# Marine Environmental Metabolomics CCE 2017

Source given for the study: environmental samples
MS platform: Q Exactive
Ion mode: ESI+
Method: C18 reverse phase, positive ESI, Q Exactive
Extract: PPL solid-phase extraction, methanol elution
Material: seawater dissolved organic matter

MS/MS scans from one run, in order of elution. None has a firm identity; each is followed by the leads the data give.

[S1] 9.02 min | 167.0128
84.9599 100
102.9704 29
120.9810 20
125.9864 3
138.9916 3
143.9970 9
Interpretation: Reads as inorganic or metal-containing ion. Confidence 0.80.

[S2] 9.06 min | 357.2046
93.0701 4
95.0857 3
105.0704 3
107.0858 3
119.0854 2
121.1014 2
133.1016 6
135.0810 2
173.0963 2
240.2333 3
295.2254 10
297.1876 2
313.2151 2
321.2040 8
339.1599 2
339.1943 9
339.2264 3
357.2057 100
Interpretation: Low-mass fragments fit 107.0858 C8H11+, 95.0857 C7H11+, 93.0701 C7H9+. Formula: undetermined. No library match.

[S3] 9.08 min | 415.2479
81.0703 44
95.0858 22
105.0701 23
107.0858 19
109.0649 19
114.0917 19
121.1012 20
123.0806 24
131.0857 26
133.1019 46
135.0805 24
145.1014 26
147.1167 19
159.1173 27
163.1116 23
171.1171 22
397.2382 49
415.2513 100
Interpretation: Low-mass fragments fit 159.1173 C12H15+, 131.0857 C10H11+, 81.0703 C6H9+. Formula: undetermined. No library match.

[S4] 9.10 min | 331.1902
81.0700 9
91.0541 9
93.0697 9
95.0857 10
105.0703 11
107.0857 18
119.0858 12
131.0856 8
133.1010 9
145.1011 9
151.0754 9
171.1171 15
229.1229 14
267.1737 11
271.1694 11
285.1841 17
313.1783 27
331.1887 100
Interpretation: Low-mass fragments fit 171.1171 C13H15+, 119.0858 C9H11+, 107.0857 C8H11+. Formula: undetermined. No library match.

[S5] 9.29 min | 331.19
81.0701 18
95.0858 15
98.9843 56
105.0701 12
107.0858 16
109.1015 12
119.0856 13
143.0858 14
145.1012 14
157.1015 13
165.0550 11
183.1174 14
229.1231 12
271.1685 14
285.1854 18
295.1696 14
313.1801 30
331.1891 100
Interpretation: Low-mass fragments fit 107.0858 C8H11+, 95.0858 C7H11+, 81.0701 C6H9+. Formula: undetermined. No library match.

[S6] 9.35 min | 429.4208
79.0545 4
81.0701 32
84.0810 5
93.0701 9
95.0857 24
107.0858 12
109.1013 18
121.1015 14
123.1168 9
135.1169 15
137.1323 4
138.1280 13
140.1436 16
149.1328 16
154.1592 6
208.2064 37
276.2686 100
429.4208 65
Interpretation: Low-mass fragments fit 109.1013 C8H13+, 95.0857 C7H11+, 81.0701 C6H9+. Formula: undetermined. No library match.

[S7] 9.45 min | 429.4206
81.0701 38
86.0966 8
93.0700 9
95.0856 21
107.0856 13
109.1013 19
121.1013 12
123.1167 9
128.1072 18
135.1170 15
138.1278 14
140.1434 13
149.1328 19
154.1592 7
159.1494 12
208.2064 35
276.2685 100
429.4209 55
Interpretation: Low-mass fragments fit 109.1013 C8H13+, 95.0856 C7H11+, 81.0701 C6H9+. Formula: undetermined. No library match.

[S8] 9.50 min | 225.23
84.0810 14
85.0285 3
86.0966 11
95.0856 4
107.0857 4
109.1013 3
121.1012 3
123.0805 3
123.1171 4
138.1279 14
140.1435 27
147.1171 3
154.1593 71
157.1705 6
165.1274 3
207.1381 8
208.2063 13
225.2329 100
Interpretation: Formula: undetermined. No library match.

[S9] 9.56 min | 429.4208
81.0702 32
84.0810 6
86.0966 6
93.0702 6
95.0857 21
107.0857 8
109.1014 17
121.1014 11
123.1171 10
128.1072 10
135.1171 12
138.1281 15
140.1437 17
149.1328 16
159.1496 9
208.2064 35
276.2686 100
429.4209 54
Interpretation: Low-mass fragments fit 140.1437 C9H18N+, 95.0857 C7H11+, 81.0702 C6H9+. Formula: undetermined. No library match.

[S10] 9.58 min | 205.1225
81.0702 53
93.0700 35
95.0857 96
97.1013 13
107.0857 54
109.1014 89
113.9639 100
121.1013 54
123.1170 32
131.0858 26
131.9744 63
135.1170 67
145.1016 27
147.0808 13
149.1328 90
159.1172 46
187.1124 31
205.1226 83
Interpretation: Low-mass fragments fit 149.1328 C11H17+, 109.1014 C8H13+, 95.0857 C7H11+. Formula: undetermined. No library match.

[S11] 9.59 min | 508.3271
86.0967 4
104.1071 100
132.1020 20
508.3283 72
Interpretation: Low-mass fragments fit 132.1020 C6H14NO2+, 104.1071 C5H14NO+. Commonly read as 104.1071 (choline), though other structures fit. Formula: undetermined. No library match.

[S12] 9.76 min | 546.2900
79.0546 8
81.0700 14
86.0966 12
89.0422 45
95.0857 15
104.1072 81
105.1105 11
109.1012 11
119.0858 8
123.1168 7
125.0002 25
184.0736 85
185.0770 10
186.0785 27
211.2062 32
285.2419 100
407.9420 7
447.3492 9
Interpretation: Low-mass fragments fit 104.1072 C5H14NO+, 95.0857 C7H11+, 81.0700 C6H9+. Commonly read as 104.1072 (choline), though other structures fit. Formula: undetermined. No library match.

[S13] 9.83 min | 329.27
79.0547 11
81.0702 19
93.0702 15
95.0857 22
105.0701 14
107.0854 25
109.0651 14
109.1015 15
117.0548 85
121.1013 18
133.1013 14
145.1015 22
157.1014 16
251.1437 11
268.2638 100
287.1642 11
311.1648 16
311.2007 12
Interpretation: Low-mass fragments fit 117.0548 C5H9O3+, 107.0854 C8H11+, 95.0857 C7H11+. Formula: undetermined. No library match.

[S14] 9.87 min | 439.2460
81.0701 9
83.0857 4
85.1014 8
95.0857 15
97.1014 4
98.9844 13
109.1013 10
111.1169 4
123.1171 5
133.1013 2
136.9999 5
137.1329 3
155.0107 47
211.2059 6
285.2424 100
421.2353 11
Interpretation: Low-mass fragments fit 109.1013 C8H13+, 95.0857 C7H11+, 81.0701 C6H9+. Formula: undetermined. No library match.

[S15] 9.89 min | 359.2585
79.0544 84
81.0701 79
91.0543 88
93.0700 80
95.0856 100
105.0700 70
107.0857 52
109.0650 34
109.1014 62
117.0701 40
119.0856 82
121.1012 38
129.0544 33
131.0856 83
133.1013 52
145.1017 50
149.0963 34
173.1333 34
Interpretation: Low-mass fragments fit 95.0856 C7H11+, 91.0543 C7H7+, 79.0544 C6H7+. Commonly read as 91.0543 (benzyl or tropylium), though other structures fit. Formula: undetermined. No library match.
